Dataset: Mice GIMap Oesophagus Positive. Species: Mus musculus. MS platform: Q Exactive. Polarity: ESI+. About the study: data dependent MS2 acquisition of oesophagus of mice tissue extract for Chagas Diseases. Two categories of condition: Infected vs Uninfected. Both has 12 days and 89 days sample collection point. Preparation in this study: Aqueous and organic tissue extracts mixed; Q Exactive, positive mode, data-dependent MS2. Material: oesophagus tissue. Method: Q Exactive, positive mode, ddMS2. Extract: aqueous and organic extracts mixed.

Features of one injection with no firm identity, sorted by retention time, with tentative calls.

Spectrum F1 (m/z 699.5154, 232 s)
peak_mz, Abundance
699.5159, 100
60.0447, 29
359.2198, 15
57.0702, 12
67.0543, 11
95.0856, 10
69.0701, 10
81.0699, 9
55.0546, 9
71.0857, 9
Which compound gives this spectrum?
By mass alone: 95.0856 C7H11+, 81.0699 C6H9+, 71.0857 C5H11+, 69.0701 C5H9+, 67.0543 C5H7+, 60.0447 C2H6NO+, 57.0702 C4H9+, 55.0546 C4H7+. No formula scored well. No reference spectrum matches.

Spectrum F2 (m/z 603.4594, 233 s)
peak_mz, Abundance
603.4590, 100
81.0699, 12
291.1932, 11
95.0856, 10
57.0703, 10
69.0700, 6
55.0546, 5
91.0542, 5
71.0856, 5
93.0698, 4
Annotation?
Ion C37H63O6+, likely [M+H-2H2O]+ of C37H66O8; structure open.
Assigned peaks: 55.0546 C4H7+; 57.0703 C4H9+; 69.0700 C5H9+; 71.0856 C5H11+; 81.0699 C6H9+; 91.0542 C7H7+; 93.0698 C7H9+; 95.0856 C7H11+; 603.4590 precursor

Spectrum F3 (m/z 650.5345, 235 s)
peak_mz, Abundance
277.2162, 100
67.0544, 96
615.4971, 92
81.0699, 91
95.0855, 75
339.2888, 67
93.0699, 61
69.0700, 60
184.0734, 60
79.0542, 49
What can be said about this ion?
Precursor loses H2O + NH3 to 615.4971. Candidate ion formulas, none certain: C39H72NO6+, score 0.88. Assuming C39H72NO6+: assigned ions: 615.4971 C39H67O5+, 339.2888 C21H39O3+, 277.2162 C18H29O2+, 95.0855 C7H11+, 93.0699 C7H9+, 81.0699 C6H9+, 79.0542 C6H7+, 69.0700 C5H9+, 67.0544 C5H7+. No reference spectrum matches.

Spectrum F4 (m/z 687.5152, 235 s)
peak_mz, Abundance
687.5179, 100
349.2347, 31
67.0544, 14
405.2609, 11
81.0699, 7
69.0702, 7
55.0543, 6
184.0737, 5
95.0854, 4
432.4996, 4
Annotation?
By mass alone: 95.0854 C7H11+, 81.0699 C6H9+, 69.0702 C5H9+, 67.0544 C5H7+, 55.0543 C4H7+. Candidate ion formulas, none certain: C40H72NaO7+, score 0.18. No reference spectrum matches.

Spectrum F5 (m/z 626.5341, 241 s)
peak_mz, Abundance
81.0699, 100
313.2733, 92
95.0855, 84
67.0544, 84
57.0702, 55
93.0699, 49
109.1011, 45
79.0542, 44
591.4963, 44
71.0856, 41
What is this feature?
Ion C37H72NO6+, likely [M+NH4]+ of C37H68O6; structure open.
Assigned peaks: 57.0702 C4H9+; 67.0544 C5H7+; 71.0856 C5H11+; 79.0542 C6H7+; 81.0699 C6H9+; 93.0699 C7H9+; 95.0855 C7H11+; 109.1011 C8H13+; 313.2733 C19H37O3+; 591.4963 C37H67O5+ (H2O + NH3 lost)

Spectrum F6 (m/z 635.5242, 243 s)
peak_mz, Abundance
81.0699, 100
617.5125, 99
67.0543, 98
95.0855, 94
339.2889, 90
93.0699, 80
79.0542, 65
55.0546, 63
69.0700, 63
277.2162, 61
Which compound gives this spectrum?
Tentative composition C39H71O6+.
Assigned peaks: 55.0546 C4H7+; 67.0543 C5H7+; 69.0700 C5H9+; 79.0542 C6H7+; 81.0699 C6H9+; 93.0699 C7H9+; 95.0855 C7H11+; 277.2162 C18H29O2+; 339.2889 C21H39O3+; 617.5125 C39H69O5+ (H2O lost)

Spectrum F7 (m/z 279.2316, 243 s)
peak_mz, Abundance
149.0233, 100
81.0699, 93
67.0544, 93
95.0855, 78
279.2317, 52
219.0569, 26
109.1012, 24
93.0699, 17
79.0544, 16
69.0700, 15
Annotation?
Composition C18H31O2+; not identified further.
Assigned peaks: 67.0544 C5H7+; 69.0700 C5H9+; 79.0544 C6H7+; 81.0699 C6H9+; 93.0699 C7H9+; 95.0855 C7H11+; 109.1012 C8H13+; 279.2317 precursor

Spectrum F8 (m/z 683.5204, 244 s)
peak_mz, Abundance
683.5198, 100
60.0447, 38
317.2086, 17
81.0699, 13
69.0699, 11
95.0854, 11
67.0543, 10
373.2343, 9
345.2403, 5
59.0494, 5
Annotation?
By mass alone: 95.0854 C7H11+, 81.0699 C6H9+, 69.0699 C5H9+, 67.0543 C5H7+, 60.0447 C2H6NO+, 59.0494 C3H7O+. No formula scored well. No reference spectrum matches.

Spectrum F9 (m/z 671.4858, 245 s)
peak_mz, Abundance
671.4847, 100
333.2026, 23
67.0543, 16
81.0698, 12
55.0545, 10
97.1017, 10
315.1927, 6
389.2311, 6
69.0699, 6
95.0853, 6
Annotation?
Tentative composition C39H68NaO7+.
Assigned peaks: 55.0545 C4H7+; 67.0543 C5H7+; 69.0699 C5H9+; 81.0698 C6H9+; 95.0853 C7H11+; 97.1017 C7H13+; 315.1927 C18H28NaO3+; 333.2026 C18H30NaO4+; 671.4847 precursor

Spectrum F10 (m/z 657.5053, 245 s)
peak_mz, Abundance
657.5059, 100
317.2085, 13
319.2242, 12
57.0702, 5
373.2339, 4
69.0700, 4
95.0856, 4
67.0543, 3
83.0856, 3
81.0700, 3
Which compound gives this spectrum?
Ion C39H70NaO6+, likely [M+Na]+ of C39H70O6; structure open.
Assigned peaks: 57.0702 C4H9+; 67.0543 C5H7+; 69.0700 C5H9+; 81.0700 C6H9+; 83.0856 C6H11+; 95.0856 C7H11+; 317.2085 C18H30NaO3+; 319.2242 C18H32NaO3+; 373.2339 C21H34NaO4+; 657.5059 precursor

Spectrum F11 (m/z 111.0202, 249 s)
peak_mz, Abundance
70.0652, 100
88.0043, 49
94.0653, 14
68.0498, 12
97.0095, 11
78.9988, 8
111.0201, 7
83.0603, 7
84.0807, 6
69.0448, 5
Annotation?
No formula scored well. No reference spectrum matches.

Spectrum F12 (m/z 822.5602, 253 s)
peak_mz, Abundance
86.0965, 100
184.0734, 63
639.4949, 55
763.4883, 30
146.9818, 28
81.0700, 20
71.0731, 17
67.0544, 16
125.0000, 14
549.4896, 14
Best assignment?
Tentative composition C44H82NNaO9P+. This ion alone may not settle the call.
Assigned peaks: 67.0544 C5H7+; 81.0700 C6H9+; 86.0965 C5H12N+; 146.9818 C2H5NaO4P+; 549.4896 C35H65O4+; 763.4883 C41H73NaO9P+ (C3H9N lost)

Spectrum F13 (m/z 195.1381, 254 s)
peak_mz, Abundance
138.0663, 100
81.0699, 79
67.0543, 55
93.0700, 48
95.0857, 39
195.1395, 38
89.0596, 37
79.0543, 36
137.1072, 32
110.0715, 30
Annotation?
By mass alone: 138.0663 C6H8N3O+, 137.1072 C8H13N2+, 95.0857 C7H11+, 93.0700 C7H9+, 89.0596 C4H9O2+, 81.0699 C6H9+, 79.0543 C6H7+, 67.0543 C5H7+. No formula scored well. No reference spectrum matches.

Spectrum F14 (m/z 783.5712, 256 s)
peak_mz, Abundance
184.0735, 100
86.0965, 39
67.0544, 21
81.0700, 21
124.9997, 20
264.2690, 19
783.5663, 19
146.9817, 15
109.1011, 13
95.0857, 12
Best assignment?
Tentative composition C42H82NNaO8P+. The selected precursor is its M+1 isotope peak.

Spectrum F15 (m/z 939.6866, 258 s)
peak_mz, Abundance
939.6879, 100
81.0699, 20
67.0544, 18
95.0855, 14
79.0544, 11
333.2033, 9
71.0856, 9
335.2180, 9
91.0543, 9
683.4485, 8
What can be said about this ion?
By mass alone: 95.0855 C7H11+, 91.0543 C7H7+, 81.0699 C6H9+, 79.0544 C6H7+, 71.0856 C5H11+, 67.0544 C5H7+. No formula scored well. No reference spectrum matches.

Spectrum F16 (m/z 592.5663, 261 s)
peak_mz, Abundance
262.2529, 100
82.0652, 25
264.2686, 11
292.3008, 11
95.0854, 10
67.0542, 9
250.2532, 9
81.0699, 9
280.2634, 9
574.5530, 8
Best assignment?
A weak lead: Cer 38:2;O2, C38H73NO3, [M+H]+.
Assigned peaks: 67.0542 C5H7+; 81.0699 C6H9+; 82.0652 C5H8N+; 95.0854 C7H11+; 250.2532 C17H32N+; 262.2529 C18H32N+; 264.2686 C18H34N+; 280.2634 C18H34NO+; 292.3008 C20H38N+

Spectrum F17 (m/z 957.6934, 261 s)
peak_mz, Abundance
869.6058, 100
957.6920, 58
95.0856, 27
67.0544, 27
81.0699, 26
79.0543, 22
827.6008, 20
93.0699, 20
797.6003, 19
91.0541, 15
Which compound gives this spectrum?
By mass alone: 95.0856 C7H11+, 93.0699 C7H9+, 91.0541 C7H7+, 81.0699 C6H9+, 79.0543 C6H7+, 67.0544 C5H7+. No formula scored well. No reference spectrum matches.

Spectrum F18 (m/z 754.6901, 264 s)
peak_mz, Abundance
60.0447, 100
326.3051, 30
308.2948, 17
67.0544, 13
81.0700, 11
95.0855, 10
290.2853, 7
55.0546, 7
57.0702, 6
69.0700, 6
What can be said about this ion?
Candidate ion formulas, none certain: C46H92NO6+, score 0.77. Assuming C46H92NO6+: assigned ions: 326.3051 C20H40NO2+, 308.2948 C20H38NO+, 290.2853 C20H36N+, 95.0855 C7H11+, 81.0700 C6H9+, 69.0700 C5H9+, 67.0544 C5H7+, 57.0702 C4H9+, 55.0546 C4H7+. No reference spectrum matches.

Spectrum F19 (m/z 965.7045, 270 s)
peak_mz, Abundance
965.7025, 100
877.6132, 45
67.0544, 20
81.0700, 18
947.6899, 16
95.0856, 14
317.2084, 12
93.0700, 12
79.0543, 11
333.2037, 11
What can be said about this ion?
By mass alone: 95.0856 C7H11+, 93.0700 C7H9+, 81.0700 C6H9+, 79.0543 C6H7+, 67.0544 C5H7+. No formula scored well. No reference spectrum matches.

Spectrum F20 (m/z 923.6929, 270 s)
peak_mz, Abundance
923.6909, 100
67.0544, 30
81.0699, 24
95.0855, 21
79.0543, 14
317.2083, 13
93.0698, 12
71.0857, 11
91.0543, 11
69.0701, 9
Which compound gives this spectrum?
Ion C55H96NaO9+, likely [M+Na]+ of C55H96O9; structure open. This scan alone may not settle the call.
Assigned peaks: 67.0544 C5H7+; 69.0701 C5H9+; 71.0857 C5H11+; 79.0543 C6H7+; 81.0699 C6H9+; 91.0543 C7H7+; 93.0698 C7H9+; 95.0855 C7H11+; 317.2083 C18H30NaO3+; 923.6909 precursor

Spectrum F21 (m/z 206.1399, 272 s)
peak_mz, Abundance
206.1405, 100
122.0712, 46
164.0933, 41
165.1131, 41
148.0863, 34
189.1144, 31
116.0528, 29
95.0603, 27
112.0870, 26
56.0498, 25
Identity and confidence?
Tentative composition C10H16N5+.
Assigned peaks: 56.0498 C3H6N+; 95.0603 C5H7N2+; 112.0870 C5H10N3+ (C5H6N2 lost); 122.0712 C6H8N3+ (C4H8N2 lost); 148.0863 C8H10N3+ (C2H6N2 lost); 164.0933 C7H10N5+ (C3H6 lost); 165.1131 C8H13N4+ (C2H3N lost); 189.1144 C10H13N4+ (NH3 lost); 206.1405 precursor

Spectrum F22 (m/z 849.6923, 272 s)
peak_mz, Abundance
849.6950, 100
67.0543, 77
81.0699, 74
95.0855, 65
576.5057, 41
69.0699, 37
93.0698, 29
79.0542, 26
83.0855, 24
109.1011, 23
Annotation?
By mass alone: 109.1011 C8H13+, 95.0855 C7H11+, 93.0698 C7H9+, 83.0855 C6H11+, 81.0699 C6H9+, 79.0542 C6H7+, 69.0699 C5H9+, 67.0543 C5H7+. No formula scored well. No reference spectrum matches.

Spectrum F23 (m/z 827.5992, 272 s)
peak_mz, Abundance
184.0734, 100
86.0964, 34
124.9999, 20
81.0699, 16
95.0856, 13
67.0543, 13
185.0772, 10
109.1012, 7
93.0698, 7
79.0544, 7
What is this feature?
By mass alone: 109.1012 C8H13+, 95.0856 C7H11+, 93.0698 C7H9+, 86.0964 C5H12N+, 81.0699 C6H9+, 79.0544 C6H7+, 67.0543 C5H7+. No formula scored well. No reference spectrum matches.

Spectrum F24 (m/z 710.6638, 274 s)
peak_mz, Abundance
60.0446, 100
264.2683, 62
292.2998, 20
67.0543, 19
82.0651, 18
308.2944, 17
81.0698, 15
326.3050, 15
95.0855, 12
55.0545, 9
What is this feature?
Tentative composition C44H88NO5+.
Assigned peaks: 55.0545 C4H7+; 60.0446 C2H6NO+; 67.0543 C5H7+; 81.0698 C6H9+; 82.0651 C5H8N+; 95.0855 C7H11+; 264.2683 C18H34N+; 292.2998 C20H38N+; 308.2944 C20H38NO+; 326.3050 C20H40NO2+

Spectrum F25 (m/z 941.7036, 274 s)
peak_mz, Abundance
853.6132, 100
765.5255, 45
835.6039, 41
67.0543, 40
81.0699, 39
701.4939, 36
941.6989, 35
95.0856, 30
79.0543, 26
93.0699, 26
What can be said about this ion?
By mass alone: 95.0856 C7H11+, 93.0699 C7H9+, 81.0699 C6H9+, 79.0543 C6H7+, 67.0543 C5H7+. No formula scored well. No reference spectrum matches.

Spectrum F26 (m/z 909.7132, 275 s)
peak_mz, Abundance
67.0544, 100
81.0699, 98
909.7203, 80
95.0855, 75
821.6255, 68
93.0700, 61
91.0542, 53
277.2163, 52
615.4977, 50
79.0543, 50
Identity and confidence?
Tentative composition C55H98NaO8+.
Assigned peaks: 67.0544 C5H7+; 79.0543 C6H7+; 81.0699 C6H9+; 91.0542 C7H7+; 93.0700 C7H9+; 95.0855 C7H11+; 277.2163 C18H29O2+; 821.6255 C50H86NaO7+ (C5H12O lost); 909.7203 precursor

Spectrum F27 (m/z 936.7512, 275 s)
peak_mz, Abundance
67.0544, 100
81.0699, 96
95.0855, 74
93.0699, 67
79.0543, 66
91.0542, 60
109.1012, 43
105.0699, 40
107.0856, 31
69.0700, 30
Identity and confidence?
Tentative composition C55H102NO10+.
Assigned peaks: 67.0544 C5H7+; 69.0700 C5H9+; 79.0543 C6H7+; 81.0699 C6H9+; 91.0542 C7H7+; 93.0699 C7H9+; 95.0855 C7H11+; 105.0699 C8H9+; 107.0856 C8H11+; 109.1012 C8H13+

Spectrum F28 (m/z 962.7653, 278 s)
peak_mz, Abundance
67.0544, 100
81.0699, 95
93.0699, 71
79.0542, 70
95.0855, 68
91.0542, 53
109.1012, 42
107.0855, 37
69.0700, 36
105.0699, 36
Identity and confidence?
By mass alone: 109.1012 C8H13+, 107.0855 C8H11+, 105.0699 C8H9+, 95.0855 C7H11+, 93.0699 C7H9+, 91.0542 C7H7+, 81.0699 C6H9+, 79.0542 C6H7+, 69.0700 C5H9+, 67.0544 C5H7+. No formula scored well. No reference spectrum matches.

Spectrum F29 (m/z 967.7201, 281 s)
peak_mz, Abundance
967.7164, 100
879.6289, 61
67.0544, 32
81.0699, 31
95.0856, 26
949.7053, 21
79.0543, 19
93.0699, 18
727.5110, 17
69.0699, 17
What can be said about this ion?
By mass alone: 95.0856 C7H11+, 93.0699 C7H9+, 81.0699 C6H9+, 79.0543 C6H7+, 69.0699 C5H9+, 67.0544 C5H7+. No formula scored well. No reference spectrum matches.

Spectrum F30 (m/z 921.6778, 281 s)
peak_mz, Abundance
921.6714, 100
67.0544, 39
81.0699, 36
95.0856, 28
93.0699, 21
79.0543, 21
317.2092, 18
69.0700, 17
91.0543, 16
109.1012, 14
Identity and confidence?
By mass alone: 109.1012 C8H13+, 95.0856 C7H11+, 93.0699 C7H9+, 91.0543 C7H7+, 81.0699 C6H9+, 79.0543 C6H7+, 69.0700 C5H9+, 67.0544 C5H7+. No formula scored well. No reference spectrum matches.
